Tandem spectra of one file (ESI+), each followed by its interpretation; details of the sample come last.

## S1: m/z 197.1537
	197.1537 <100> [C12H21O2+ (precursor)]
	72.0448 <36>
	85.0287 <33> [C4H5O2+]
	127.0755 <27> [C7H11O2+ loss of C5H10]
	179.1071 <27>
	97.0652 <23> [C6H9O+]
	81.0700 <22> [C6H9+]
	57.0705 <20> [C4H9+]
	95.0855 <20> [C7H11+]
	179.1434 <18> [C12H19O+ loss of H2O]
	93.0701 <14> [C7H9+]
	156.1020 <13>
	69.0704 <12> [C5H9+]
	113.9639 <12>
	135.1173 <12> [C10H15+ loss of C2H6O2]
	133.1013 <11> [C10H13+ loss of C2H8O2]
	151.0395 <11>
	139.1121 <11> [C9H15O+ loss of C3H6O]
	83.0858 <11> [C6H11+]
	109.1013 <11> [C8H13+ loss of C4H8O2]
	99.0440 <10> [C5H7O2+ loss of C7H14]
	123.0807 <7> [C8H11O+ loss of C4H10O]
Interpretation: The ion is C12H21O2+. Estimated probability 1.00. Observed at 285 s.

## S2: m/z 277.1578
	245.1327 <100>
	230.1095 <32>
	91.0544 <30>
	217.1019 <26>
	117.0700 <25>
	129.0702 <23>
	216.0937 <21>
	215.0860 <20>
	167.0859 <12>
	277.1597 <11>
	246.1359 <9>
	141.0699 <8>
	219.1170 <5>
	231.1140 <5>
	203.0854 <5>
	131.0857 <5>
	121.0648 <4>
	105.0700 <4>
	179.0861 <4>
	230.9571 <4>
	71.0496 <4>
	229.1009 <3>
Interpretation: Formula candidates: C20H21O+ (90% of fragment height). Under C20H21O+: fragments: 245.1327 C19H17+, 219.1170 C17H15+, 217.1019 C17H13+, 215.0860 C17H11+, 203.0854 C16H11+, 167.0859 C13H11+, 141.0699 C11H9+, 131.0857 C10H11+, 129.0702 C10H9+, 121.0648 C8H9O+, 117.0700 C9H9+, 105.0700 C8H9+, 91.0544 C7H7+. Neutral losses: CH4O to 245.1327. Observed at 283 s.

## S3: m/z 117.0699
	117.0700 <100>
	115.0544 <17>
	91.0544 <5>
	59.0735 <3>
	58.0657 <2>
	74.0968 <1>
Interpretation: The ion is C9H9+. Observed at 308 s.

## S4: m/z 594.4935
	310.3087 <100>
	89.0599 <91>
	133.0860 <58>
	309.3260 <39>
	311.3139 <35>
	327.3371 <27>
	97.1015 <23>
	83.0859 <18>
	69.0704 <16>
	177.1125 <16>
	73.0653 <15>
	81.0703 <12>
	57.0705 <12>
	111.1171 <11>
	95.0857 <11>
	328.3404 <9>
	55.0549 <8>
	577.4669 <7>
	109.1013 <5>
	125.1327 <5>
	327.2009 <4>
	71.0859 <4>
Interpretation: Fragments with one fitting formula: 133.0860 C6H13O3+, 111.1171 C8H15+, 97.1015 C7H13+, 95.0857 C7H11+, 89.0599 C4H9O2+, 83.0859 C6H11+, 81.0703 C6H9+, 73.0653 C4H9O+, 69.0704 C5H9+, 57.0705 C4H9+, 55.0549 C4H7+. Observed at 351 s.

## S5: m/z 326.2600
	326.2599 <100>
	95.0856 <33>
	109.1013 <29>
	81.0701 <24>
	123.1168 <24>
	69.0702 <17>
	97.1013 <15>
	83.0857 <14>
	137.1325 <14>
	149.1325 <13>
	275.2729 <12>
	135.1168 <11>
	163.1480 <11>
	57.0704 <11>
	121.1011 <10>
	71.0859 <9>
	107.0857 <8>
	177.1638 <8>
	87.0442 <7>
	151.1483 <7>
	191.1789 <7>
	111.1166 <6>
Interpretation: Fragments with one fitting formula: 163.1480 C12H19+, 151.1483 C11H19+, 149.1325 C11H17+, 137.1325 C10H17+, 135.1168 C10H15+, 123.1168 C9H15+, 121.1011 C9H13+, 111.1166 C8H15+, 109.1013 C8H13+, 107.0857 C8H11+, 97.1013 C7H13+, 95.0856 C7H11+, 87.0442 C4H7O2+, 83.0857 C6H11+, 81.0701 C6H9+, 71.0859 C5H11+, 69.0702 C5H9+, 57.0704 C4H9+. Observed at 338 s.

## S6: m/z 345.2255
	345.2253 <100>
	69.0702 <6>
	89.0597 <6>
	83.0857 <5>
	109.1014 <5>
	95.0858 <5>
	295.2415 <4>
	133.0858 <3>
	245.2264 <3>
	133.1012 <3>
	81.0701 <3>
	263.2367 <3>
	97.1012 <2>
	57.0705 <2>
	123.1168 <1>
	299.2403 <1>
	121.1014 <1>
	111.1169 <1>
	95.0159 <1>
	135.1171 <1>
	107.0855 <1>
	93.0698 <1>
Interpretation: Fragments with one fitting formula: 135.1171 C10H15+, 133.1012 C10H13+, 123.1168 C9H15+, 121.1014 C9H13+, 111.1169 C8H15+, 109.1014 C8H13+, 107.0855 C8H11+, 97.1012 C7H13+, 95.0858 C7H11+, 93.0698 C7H9+, 89.0597 C4H9O2+, 83.0857 C6H11+, 81.0701 C6H9+, 69.0702 C5H9+, 57.0705 C4H9+. Observed at 334 s.

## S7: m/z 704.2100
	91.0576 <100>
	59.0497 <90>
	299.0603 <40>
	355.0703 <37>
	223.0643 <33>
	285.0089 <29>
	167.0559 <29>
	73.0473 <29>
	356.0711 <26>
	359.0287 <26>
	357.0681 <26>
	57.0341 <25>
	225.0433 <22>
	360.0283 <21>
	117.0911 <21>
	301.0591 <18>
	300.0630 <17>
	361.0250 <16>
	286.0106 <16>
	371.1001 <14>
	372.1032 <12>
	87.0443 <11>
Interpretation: Reads as siloxane background ion. This scan alone may not settle the call. Estimated probability 0.93. Observed at 364 s.

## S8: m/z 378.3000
	73.0288 <100> [C3H5O2+]
	57.0704 <59> [C4H9+]
	71.0859 <58> [C5H11+]
	151.0967 <41>
	85.1014 <39> [C6H13+]
	89.0599 <27>
	179.0916 <20>
	337.2565 <19>
	332.2924 <15> [C20H39NNaO+ loss of CH2O2]
	378.2982 <14> [C21H41NNaO3+ (precursor)]
	133.0861 <9>
	161.0811 <6>
	333.2990 <6>
	99.1170 <4> [C7H15+]
	113.1326 <3>
	361.2957 <3>
	107.0704 <2>
	336.2445 <2>
	338.2599 <2>
	74.0321 <2>
	69.0704 <2>
	255.2324 <2>
Interpretation: Ion formula probably C21H41NNaO3+. This ion alone may not settle the call. Estimated probability 0.57. Observed at 340 s.

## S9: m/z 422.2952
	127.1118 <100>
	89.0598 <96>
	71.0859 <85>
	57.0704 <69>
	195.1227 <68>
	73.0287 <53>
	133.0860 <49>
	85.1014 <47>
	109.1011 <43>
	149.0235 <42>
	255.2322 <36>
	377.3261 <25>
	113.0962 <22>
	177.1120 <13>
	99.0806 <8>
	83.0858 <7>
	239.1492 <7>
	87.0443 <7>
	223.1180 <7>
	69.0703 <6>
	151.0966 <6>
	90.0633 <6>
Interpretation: Formula candidates: C21H44NO5S+ (91% of fragment height). Fragments with one fitting formula: 133.0860 C6H13O3+, 127.1118 C8H15O+, 113.0962 C7H13O+, 109.1011 C8H13+, 99.0806 C6H11O+, 89.0598 C4H9O2+, 87.0443 C4H7O2+, 85.1014 C6H13+, 83.0858 C6H11+, 73.0287 C3H5O2+, 71.0859 C5H11+, 69.0703 C5H9+, 57.0704 C4H9+. Observed at 337 s.

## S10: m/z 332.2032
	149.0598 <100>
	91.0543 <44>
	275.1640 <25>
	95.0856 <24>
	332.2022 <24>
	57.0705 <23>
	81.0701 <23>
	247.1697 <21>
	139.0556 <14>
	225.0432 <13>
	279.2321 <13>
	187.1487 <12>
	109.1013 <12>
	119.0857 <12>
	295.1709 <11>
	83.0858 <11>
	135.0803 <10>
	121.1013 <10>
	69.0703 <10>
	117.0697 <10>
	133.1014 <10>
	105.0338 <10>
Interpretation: Fragments with one fitting formula: 133.1014 C10H13+, 121.1013 C9H13+, 119.0857 C9H11+, 117.0697 C9H9+, 109.1013 C8H13+, 95.0856 C7H11+, 91.0543 C7H7+, 83.0858 C6H11+, 81.0701 C6H9+, 69.0703 C5H9+, 57.0705 C4H9+. Observed at 302 s.

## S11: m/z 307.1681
	143.0858 <100> [C11H11+]
	91.0544 <88> [C7H7+]
	131.0857 <67> [C10H11+]
	129.0700 <62> [C10H9+]
	275.1422 <59> [C20H19O+ loss of CH4O]
	117.0700 <49> [C9H9+]
	141.0700 <40> [C11H9+]
	157.0655 <31> [C11H9O+]
	145.0653 <28> [C10H9O+]
	105.0701 <20> [C8H9+]
	229.1007 <19> [C18H13+ loss of C3H10O2]
	59.0497 <19> [C3H7O+]
	257.1322 <19> [C20H17+ loss of CH6O2]
	242.1073 <17>
	105.0334 <14> [C7H5O+]
	159.0804 <14> [C11H11O+]
	133.0650 <13> [C9H9O+]
	119.0859 <13> [C9H11+]
	245.1337 <11> [C19H17+ loss of C2H6O2]
	215.0858 <8>
	155.0858 <7> [C12H11+]
	81.0700 <7> [C6H9+]
Interpretation: Ion C21H23O2+, likely [M+H]+ of C21H22O2; structure open. Estimated probability 0.72. Observed at 295 s.

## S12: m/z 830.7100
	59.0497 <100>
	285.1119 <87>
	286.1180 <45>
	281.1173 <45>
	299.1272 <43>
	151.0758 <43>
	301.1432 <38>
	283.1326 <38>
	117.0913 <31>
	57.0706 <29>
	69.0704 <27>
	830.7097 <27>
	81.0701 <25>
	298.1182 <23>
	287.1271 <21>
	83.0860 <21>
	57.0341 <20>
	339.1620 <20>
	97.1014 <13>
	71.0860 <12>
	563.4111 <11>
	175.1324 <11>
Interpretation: Fragments with one fitting formula: 117.0913 C6H13O2+, 97.1014 C7H13+, 83.0860 C6H11+, 81.0701 C6H9+, 71.0860 C5H11+, 69.0704 C5H9+, 59.0497 C3H7O+, 57.0706 C4H9+, 57.0341 C3H5O+. Observed at 385 s.

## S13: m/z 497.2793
	497.2795 <100> [C28H43NaO4P+ (precursor)]
	57.0341 <90> [C3H5O+]
	59.0497 <86> [C3H7O+]
	87.0443 <77>
	157.1227 <30>
	117.0912 <24>
	441.2161 <22> [C24H35NaO4P+ loss of C4H8]
	115.0757 <17>
	175.1339 <13>
	99.0806 <12> [C6H11O+]
	81.0701 <8> [C6H9+]
	89.0599 <7>
	447.3466 <7>
	58.0373 <5>
	101.0964 <3>
	233.1758 <3>
	133.0861 <3>
	60.0532 <2>
	215.1647 <2>
	158.1261 <2>
	123.1175 <2>
	97.0648 <2>
Interpretation: Ion C28H43NaO4P+, likely [M+Na]+ of C28H43O4P; structure open. Class: Organic phosphoric acids and derivatives. This ion alone may not settle the call. Estimated probability 0.84. Observed at 348 s.

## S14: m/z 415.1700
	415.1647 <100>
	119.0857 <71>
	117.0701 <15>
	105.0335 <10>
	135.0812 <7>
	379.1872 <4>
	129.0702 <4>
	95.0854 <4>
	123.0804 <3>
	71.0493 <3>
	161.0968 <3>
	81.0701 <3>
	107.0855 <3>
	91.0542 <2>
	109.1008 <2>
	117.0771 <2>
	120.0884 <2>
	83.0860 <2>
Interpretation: Formula candidates: C30H23O2+ (87% of fragment height); C18H27N2O9+ (87% of fragment height). Under C30H23O2+: fragment formulas: 161.0968 C11H13O+, 135.0812 C9H11O+, 129.0702 C10H9+, 123.0804 C8H11O+, 119.0857 C9H11+, 117.0701 C9H9+, 107.0855 C8H11+, 105.0335 C7H5O+, 95.0854 C7H11+, 81.0701 C6H9+, 71.0493 C4H7O+. Observed at 319 s.

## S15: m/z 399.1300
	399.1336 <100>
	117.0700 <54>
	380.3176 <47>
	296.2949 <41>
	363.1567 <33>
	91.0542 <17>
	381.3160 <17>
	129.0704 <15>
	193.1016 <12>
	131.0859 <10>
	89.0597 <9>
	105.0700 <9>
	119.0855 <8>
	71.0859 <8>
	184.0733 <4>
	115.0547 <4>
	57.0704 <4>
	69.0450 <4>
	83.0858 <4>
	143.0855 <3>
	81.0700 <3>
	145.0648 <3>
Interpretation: Fragments with one fitting formula: 143.0855 C11H11+, 131.0859 C10H11+, 129.0704 C10H9+, 119.0855 C9H11+, 117.0700 C9H9+, 115.0547 C9H7+, 105.0700 C8H9+, 91.0542 C7H7+, 89.0597 C4H9O2+, 83.0858 C6H11+, 81.0700 C6H9+, 71.0859 C5H11+, 69.0450 C3H5N2+, 57.0704 C4H9+. Observed at 311 s.

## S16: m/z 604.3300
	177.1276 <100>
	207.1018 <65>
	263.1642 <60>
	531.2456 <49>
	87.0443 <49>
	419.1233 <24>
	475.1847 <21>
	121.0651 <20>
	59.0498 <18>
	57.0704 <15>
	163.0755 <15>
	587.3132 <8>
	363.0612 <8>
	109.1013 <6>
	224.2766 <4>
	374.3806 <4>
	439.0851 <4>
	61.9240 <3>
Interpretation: Fragments with one fitting formula: 121.0651 C8H9O+, 109.1013 C8H13+, 87.0443 C4H7O2+, 59.0498 C3H7O+, 57.0704 C4H9+. Observed at 381 s.

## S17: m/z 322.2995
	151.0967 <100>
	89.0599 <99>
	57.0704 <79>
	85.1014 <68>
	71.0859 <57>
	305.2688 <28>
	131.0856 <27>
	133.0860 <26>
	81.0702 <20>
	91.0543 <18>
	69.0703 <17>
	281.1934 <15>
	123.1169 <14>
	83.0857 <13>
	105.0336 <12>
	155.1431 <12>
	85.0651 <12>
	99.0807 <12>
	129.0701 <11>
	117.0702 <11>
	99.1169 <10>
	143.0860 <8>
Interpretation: Fragments with one fitting formula: 117.0702 C9H9+, 99.1169 C7H15+, 99.0807 C6H11O+, 91.0543 C7H7+, 89.0599 C4H9O2+, 85.1014 C6H13+, 85.0651 C5H9O+, 83.0857 C6H11+, 81.0702 C6H9+, 71.0859 C5H11+, 69.0703 C5H9+, 57.0704 C4H9+. Observed at 315 s.

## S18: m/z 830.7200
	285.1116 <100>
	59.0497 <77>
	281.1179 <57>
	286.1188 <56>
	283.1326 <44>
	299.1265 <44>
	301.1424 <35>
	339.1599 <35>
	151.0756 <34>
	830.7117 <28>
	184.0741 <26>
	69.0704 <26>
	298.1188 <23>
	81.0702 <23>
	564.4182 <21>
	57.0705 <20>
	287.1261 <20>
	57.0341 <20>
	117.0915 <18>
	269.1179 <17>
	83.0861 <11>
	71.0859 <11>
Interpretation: Fragments with one fitting formula: 117.0915 C6H13O2+, 83.0861 C6H11+, 81.0702 C6H9+, 71.0859 C5H11+, 69.0704 C5H9+, 59.0497 C3H7O+, 57.0705 C4H9+, 57.0341 C3H5O+. Observed at 360 s.

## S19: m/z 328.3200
	71.0608 <100>
	72.0448 <46> [C3H6NO+]
	282.2789 <44> [C18H36NO+ loss of C2H6O]
	89.0711 <42>
	95.0160 <42>
	310.3101 <37> [C20H40NO+ loss of H2O]
	97.1013 <22> [C7H13+]
	83.0857 <20> [C6H11+]
	69.0703 <18> [C5H9+]
	187.1118 <18>
	57.0704 <17> [C4H9+]
	95.0855 <17> [C7H11+]
	81.0701 <16> [C6H9+]
	119.0855 <12> [C9H11+]
	135.1169 <12> [C10H15+]
	109.1012 <11> [C8H13+]
	71.0859 <11> [C5H11+]
	283.2820 <11>
	293.2839 <9> [C20H37O+ loss of H2O + NH3]
	121.1012 <9> [C9H13+]
	111.1171 <9> [C8H15+]
	149.1331 <8> [C11H17+]
Interpretation: Ion formula probably C20H42NO2+. Estimated probability 0.62. Observed at 328 s.

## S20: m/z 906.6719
	59.0497 <100> [C3H7O+]
	117.0912 <35> [C6H13O2+]
	175.1332 <13> [C9H19O3+]
	57.0340 <8> [C3H5O+]
	115.0754 <6> [C6H11O2+]
	233.1753 <4> [C12H25O4+]
	447.3486 <3>
	87.0444 <3>
	101.0965 <2>
	99.0807 <1>
Interpretation: Likely CC(O)COC(C)COC(C)COC(C)COC(C)COC(C)COC(C)COC(C)COC(C)COC(C)COC(C)COC(C)COC(C)COC(C)COC(C)CO (C45H92O16, [M+NH4]+). Class: Organooxygen compounds. Estimated probability 0.78. Observed at 318 s.
Structure candidates for C45H92O16 [M+NH4]+, most likely first: CC(O)COC(C)COC(C)COC(C)COC(C)COC(C)COC(C)COC(C)COC(C)COC(C)COC(C)COC(C)COC(C)COC(C)COC(C)CO (0.78); none of these (0.22)

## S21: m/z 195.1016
	167.0705 <100> [C9H11O3+ loss of C2H4]
	95.0492 <74> [C6H7O+]
	89.0598 <57>
	133.0649 <52> [C9H9O+ loss of C2H6O2]
	135.0441 <51> [C8H7O2+ loss of C3H8O]
	91.0579 <47>
	113.9638 <46>
	173.1357 <29>
	131.9742 <29>
	105.0335 <27> [C7H5O+ loss of C4H10O2]
	149.0603 <23> [C9H9O2+ loss of C2H6O]
	163.0759 <15> [C10H11O2+ loss of CH4O]
	58.0656 <14>
	81.0702 <13> [C6H9+]
	107.0522 <12>
	123.0806 <11> [C8H11O+ loss of C3H4O2]
	133.0858 <11>
	93.0701 <9> [C7H9+]
	55.0184 <9> [C3H3O+]
	107.0855 <5> [C8H11+ loss of C3H4O3]
	72.9376 <5>
	117.0698 <5> [C9H9+ loss of C2H6O3]
Interpretation: Ion C11H15O3+, likely [M+H]+ of C11H14O3; structure open. Estimated probability 0.84. Observed at 303 s.
Structure candidates for C11H14O3 [M+H]+, most likely first: Deoxyarbutin, Oc1ccc(OC2CCCCO2)cc1 (0.10); none of these (0.90)

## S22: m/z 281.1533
	105.0336 <100> [C7H5O+]
	91.0544 <57> [C7H7+]
	117.0698 <53> [C9H9+]
	95.0857 <52> [C7H11+]
	109.1011 <42> [C8H13+]
	69.0704 <37> [C5H9+]
	98.9844 <37>
	131.0861 <36> [C10H11+]
	129.0699 <35> [C10H9+]
	145.1013 <34> [C11H13+]
	97.1015 <32> [C7H13+]
	81.0701 <32> [C6H9+]
	105.0697 <30> [C8H9+]
	83.0857 <30> [C6H11+]
	143.0855 <29> [C11H11+]
	231.2102 <28>
	123.1167 <27> [C9H15+]
	121.1012 <26> [C9H13+]
	57.0704 <25> [C4H9+]
	119.0854 <23> [C9H11+]
	71.0858 <21> [C5H11+]
	137.1323 <21>
Interpretation: Ion formula probably C19H21O2+. Estimated probability 0.52. Observed at 318 s.

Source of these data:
Species: Homo sapiens
MS platform: Q Exactive
Sample: run type: standard; material: standard mix of compounds; method: C18 positive ESI, Q Exactive
Study: Amerindians UrbanizationGradient
Accession: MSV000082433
